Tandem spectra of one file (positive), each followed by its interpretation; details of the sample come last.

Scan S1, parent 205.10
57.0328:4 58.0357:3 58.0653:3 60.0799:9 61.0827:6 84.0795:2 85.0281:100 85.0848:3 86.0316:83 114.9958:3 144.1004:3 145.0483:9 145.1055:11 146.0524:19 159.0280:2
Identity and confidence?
Likely inorganic or metal-containing ion. This scan alone may not settle the call. (p = 0.78). It comes off at 92 s.

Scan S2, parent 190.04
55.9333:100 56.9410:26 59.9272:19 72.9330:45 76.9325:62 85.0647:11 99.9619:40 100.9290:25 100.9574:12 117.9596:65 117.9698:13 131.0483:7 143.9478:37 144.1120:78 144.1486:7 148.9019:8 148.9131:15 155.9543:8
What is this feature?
Likely inorganic or metal-containing ion. This scan alone may not settle the call. (p = 0.78). It comes off at 91 s.

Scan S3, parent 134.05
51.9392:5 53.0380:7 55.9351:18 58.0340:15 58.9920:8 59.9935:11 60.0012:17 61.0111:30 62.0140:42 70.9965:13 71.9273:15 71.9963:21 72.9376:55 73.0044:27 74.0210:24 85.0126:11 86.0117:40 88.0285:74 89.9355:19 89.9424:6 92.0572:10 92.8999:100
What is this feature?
Likely inorganic or metal-containing ion. This scan alone may not settle the call. (p = 0.78). It comes off at 91 s.

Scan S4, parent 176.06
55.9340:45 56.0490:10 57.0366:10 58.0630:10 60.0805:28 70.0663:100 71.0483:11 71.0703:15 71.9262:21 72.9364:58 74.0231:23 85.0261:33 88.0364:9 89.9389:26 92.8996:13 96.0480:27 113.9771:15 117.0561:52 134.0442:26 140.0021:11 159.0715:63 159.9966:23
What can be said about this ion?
Likely inorganic or metal-containing ion. This scan alone may not settle the call. (p = 0.78). It comes off at 91 s.

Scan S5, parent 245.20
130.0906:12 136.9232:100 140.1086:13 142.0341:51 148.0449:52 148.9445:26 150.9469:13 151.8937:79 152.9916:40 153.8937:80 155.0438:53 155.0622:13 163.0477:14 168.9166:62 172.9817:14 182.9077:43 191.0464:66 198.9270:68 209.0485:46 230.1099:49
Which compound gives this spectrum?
Likely inorganic or metal-containing ion. This scan alone may not settle the call. (p = 0.78). It comes off at 90 s.

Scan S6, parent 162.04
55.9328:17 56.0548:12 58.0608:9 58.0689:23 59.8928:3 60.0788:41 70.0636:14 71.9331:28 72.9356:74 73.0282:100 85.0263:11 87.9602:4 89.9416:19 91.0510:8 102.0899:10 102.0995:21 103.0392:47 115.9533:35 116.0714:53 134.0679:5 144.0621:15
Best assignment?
Fragments with one fitting formula: 103.0392 C4H7O3+, 73.0282 C3H5O2+. It comes off at 91 s.

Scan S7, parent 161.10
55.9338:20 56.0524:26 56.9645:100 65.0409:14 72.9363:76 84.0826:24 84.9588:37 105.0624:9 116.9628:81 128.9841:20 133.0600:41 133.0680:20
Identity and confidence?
Likely inorganic or metal-containing ion. This scan alone may not settle the call. (p = 0.78). It comes off at 92 s.

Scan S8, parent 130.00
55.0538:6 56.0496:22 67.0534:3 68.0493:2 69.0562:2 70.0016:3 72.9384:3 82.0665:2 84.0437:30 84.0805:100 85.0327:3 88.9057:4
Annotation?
Likely inorganic or metal-containing ion. This scan alone may not settle the call. (p = 0.78). It comes off at 90 s.

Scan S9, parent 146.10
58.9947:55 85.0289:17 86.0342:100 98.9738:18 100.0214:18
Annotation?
Likely inorganic or metal-containing ion. This scan alone may not settle the call. (p = 0.78). It comes off at 92 s.

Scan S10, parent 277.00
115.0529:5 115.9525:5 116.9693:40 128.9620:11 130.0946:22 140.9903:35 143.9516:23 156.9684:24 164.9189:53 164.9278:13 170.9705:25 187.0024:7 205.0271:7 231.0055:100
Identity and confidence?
Likely inorganic or metal-containing ion. This scan alone may not settle the call. (p = 0.78). It comes off at 90 s.

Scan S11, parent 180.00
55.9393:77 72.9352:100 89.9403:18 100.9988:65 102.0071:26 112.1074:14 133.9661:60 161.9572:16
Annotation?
Likely inorganic or metal-containing ion. This scan alone may not settle the call. (p = 0.78). It comes off at 90 s.

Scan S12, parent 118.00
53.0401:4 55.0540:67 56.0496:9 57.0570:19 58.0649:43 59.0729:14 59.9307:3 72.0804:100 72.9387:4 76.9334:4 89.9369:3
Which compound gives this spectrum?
Likely inorganic or metal-containing ion. This scan alone may not settle the call. (p = 0.78). It comes off at 92 s.

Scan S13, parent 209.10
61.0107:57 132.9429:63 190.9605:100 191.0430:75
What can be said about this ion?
Likely inorganic or metal-containing ion. This scan alone may not settle the call. (p = 0.78). It comes off at 90 s.

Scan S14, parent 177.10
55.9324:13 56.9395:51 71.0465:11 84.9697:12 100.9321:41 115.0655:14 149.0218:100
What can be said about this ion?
Likely inorganic or metal-containing ion. This scan alone may not settle the call. (p = 0.78). It comes off at 92 s.

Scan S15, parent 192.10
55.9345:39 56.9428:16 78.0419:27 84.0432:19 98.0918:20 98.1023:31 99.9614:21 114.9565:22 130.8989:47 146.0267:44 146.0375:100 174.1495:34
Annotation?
Likely inorganic or metal-containing ion. This scan alone may not settle the call. (p = 0.78). It comes off at 92 s.

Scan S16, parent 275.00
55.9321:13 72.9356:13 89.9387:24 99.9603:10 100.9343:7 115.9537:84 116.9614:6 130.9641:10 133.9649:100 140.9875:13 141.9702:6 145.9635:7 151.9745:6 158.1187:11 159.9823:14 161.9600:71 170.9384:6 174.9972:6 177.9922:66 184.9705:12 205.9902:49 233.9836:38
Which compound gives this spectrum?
Likely inorganic or metal-containing ion. (p = 0.80). It comes off at 91 s.

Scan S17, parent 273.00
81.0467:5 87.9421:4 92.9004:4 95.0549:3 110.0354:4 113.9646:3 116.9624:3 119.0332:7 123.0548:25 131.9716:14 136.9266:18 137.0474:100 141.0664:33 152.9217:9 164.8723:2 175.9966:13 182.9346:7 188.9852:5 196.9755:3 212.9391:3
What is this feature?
Likely inorganic or metal-containing ion. This scan alone may not settle the call. (p = 0.78). It comes off at 91 s.

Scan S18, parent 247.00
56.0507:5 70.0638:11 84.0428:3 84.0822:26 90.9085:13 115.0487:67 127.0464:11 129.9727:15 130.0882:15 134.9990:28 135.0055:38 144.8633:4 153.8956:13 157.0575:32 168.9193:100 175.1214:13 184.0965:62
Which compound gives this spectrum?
Likely inorganic or metal-containing ion. This scan alone may not settle the call. (p = 0.78). It comes off at 90 s.

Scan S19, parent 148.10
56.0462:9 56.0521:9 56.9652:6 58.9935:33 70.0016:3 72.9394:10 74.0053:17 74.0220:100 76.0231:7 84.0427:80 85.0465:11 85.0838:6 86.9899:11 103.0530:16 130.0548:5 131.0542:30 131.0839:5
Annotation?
Likely inorganic or metal-containing ion. This scan alone may not settle the call. (p = 0.78) The spectrum may be mixed. It comes off at 92 s.

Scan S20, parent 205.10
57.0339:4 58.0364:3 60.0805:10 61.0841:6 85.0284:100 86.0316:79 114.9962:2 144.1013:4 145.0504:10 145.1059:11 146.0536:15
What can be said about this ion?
Likely inorganic or metal-containing ion. This scan alone may not settle the call. (p = 0.78). It comes off at 90 s.

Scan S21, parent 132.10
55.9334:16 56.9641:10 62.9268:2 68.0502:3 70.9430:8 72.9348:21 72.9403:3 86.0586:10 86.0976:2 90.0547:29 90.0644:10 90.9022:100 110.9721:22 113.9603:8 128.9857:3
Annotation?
Fragments with one fitting formula: 90.0547 C3H8NO2+. It comes off at 92 s.

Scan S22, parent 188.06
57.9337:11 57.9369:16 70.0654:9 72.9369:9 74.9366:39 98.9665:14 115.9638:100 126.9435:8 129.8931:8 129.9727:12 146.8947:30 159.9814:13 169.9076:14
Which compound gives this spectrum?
Likely inorganic or metal-containing ion. This scan alone may not settle the call. (p = 0.78). It comes off at 91 s.

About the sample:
Species: Mus musculus
Acquired on: ABI Sciex 5600 TripleTOF
Run details: genotype: Ahr knockout (Ahr-/-); treatment: none (chow diet); material: serum; chromatography: Reversed phase; ACQUITY UPLC BEH C18 (100 x 2.1mm,1.7um)
Project: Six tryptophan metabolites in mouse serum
